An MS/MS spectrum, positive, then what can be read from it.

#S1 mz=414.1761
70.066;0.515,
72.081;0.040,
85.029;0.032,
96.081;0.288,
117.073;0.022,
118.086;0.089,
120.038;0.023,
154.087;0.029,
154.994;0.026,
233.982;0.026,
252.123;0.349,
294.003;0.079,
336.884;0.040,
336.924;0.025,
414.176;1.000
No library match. Ranked ion formulas (unconfirmed): C19H28NO9+ 0.80. If C19H28NO9+: peaks explained: 252.123 C13H18NO4+, 154.087 C8H12NO2+, 85.029 C4H5O2+. Neutral losses: C6H10O5 to 252.123. Retention time: 114 s.

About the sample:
Sample origin: Areca catechu
Mass spectrometer: Orbitrap Fusion
Material: stem
Setting: botanical garden, adult live plants
Dataset: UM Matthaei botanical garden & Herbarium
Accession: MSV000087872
